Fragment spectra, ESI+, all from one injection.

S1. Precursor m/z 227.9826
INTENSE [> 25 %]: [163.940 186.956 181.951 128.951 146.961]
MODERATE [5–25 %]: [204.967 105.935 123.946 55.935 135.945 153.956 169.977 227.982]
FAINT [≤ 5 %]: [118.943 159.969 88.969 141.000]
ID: Reads as inorganic or metal-containing ion. Eluted at 272 s.

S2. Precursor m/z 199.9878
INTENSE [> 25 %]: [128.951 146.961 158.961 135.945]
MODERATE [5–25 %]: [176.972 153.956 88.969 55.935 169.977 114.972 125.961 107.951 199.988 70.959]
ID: Reads as inorganic or metal-containing ion. Eluted at 275 s.

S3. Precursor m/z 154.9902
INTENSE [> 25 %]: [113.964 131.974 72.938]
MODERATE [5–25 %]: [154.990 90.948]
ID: Reads as inorganic or metal-containing ion. Eluted at 275 s.

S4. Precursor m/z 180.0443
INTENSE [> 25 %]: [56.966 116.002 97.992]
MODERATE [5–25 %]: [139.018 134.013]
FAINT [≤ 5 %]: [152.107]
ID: Probably not a sample metabolite as such: calcium adduct ion, CaC6H10N3O+. Eluted at 276 s.

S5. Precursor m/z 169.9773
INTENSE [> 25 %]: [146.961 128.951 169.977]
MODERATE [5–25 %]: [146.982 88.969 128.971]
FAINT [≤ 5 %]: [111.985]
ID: Reads as inorganic or metal-containing ion. Eluted at 277 s.

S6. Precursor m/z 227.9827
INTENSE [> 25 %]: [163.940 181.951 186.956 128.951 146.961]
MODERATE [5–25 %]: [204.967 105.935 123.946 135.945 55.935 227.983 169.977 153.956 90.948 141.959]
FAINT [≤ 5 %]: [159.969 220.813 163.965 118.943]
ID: Reads as inorganic or metal-containing ion. Eluted at 277 s.

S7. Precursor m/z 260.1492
INTENSE [> 25 %]: [146.045 [C5H8NO4+ (loss of C7H14O)] 100.040 [C4H6NO2+ (loss of C8H16O3)] 183.102 [C10H15O3+ (loss of C2H7NO2)]]
MODERATE [5–25 %]: [214.144 [C11H20NO3+ (loss of CH2O2)] 260.149 [precursor] 243.122 [C12H19O5+ (loss of NH3)] 165.091 [C10H13O2+ (loss of C2H9NO3)] 118.050 [C4H8NO3+ (loss of C8H14O2)] 211.097 [C11H15O4+ (loss of CH7NO)] 116.071 [C5H10NO2+ (loss of C7H12O3)] 119.085 [C9H11+ (loss of C3H11NO5)] 99.044 [C5H7O2+ (loss of C7H15NO3)] 123.081 [C8H11O+ (loss of C4H11NO4)] 225.112 [C12H17O4+ (loss of H2O + NH3)] 172.943 213.969 219.048 81.071 [C6H9+ (loss of C6H13NO5)] 200.201 242.153 70.066 [C4H8N+ (loss of C8H14O5)]]
FAINT [≤ 5 %]: [252.833 90.055 [C3H8NO2+ (loss of C9H14O3)] 229.179 195.968 77.977 72.045 [C3H6NO+ (loss of C9H16O4)] 152.165]
ID: C12H22NO5+; most likely C12H21NO5 as [M+H]+. No structure assigned. Class: Carboxylic acids and derivatives. Eluted at 278 s.

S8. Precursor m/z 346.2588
INTENSE [> 25 %]: [60.045 [C2H6NO+] 346.259 [precursor] 217.847]
MODERATE [5–25 %]: [160.133 [C8H18NO2+ (loss of C10H18O3)] 211.133 173.117 [C9H17O3+ (loss of C9H19NO2)] 142.123 [C8H16NO+] 196.133 232.154 [C11H22NO4+ (loss of C7H14O)] 217.861 301.689]
FAINT [≤ 5 %]: [155.106 [C9H15O2+ (loss of C9H21NO3)] 214.144 [C11H20NO3+ (loss of C7H16O2)] 139.112 [C9H15O+]]
ID: Best ion formula, uncertain: C18H36NO5+. This scan alone may not settle the call. Eluted at 279 s.

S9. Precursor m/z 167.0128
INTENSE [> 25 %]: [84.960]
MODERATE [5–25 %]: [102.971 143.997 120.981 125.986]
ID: Reads as inorganic or metal-containing ion. Eluted at 280 s.

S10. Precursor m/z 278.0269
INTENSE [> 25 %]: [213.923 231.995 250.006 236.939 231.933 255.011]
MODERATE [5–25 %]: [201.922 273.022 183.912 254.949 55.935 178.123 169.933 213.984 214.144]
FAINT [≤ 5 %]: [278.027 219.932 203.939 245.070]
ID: Reads as inorganic or metal-containing ion. Eluted at 280 s.

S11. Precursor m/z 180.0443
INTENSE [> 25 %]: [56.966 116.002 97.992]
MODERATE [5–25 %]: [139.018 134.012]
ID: Probably not a sample metabolite as such: calcium adduct ion, CaC6H10N3O+. Eluted at 281 s.

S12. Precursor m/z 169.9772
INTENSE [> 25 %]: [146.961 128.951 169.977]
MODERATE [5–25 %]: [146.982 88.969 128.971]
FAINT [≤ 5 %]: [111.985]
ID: Reads as inorganic or metal-containing ion. Eluted at 283 s.

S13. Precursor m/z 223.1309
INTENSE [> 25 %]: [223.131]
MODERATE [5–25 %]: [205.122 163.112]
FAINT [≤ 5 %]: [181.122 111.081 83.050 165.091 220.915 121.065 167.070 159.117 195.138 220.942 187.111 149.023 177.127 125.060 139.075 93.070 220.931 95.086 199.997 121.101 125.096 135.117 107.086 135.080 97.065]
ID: Precursor loses 2 H2O to 187.111, CH2O2 to 177.127. Fragments with one fitting formula: 165.091 C10H13O2+, 163.112 C11H15O+, 159.117 C12H15+, 135.080 C9H11O+, 125.096 C8H13O+, 121.065 C8H9O+, 111.081 C7H11O+, 97.065 C6H9O+, 95.086 C7H11+, 83.050 C5H7O+. Formula: undetermined. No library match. Eluted at 283 s.

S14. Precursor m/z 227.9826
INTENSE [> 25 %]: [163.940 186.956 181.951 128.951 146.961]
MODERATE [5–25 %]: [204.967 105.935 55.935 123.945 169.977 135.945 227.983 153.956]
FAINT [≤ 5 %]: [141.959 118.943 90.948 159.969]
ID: Reads as inorganic or metal-containing ion. Eluted at 284 s.

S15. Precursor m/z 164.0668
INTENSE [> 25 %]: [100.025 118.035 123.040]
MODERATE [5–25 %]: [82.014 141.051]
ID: Probably not a sample metabolite as such: magnesium adduct ion, MgC6H10N3O+. Eluted at 284 s.

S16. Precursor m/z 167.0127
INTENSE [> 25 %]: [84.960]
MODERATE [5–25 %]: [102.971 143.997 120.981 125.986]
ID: Reads as inorganic or metal-containing ion. Eluted at 286 s.

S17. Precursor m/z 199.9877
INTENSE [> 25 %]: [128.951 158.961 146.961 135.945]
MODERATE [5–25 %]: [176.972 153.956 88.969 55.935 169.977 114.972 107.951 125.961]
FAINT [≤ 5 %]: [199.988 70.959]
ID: Reads as inorganic or metal-containing ion. Eluted at 288 s.

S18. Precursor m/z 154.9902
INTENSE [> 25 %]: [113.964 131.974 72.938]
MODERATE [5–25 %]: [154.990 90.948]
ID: Reads as inorganic or metal-containing ion. Eluted at 288 s.

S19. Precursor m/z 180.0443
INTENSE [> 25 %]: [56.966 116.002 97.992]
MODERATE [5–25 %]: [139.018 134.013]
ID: Probably not a sample metabolite as such: calcium adduct ion, CaC6H10N3O+. Eluted at 288 s.

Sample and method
Species named by the depositors: Synechococcus and Environmental
MS platform: Q-Exactive HF
Preparation in this study: DOM extracted on PPL solid phase; LC-MS/MS on Q-Exactive HF in positive mode, data-dependent MS2.
This injection: method: Q-Exactive HF, positive mode, MS2
Study: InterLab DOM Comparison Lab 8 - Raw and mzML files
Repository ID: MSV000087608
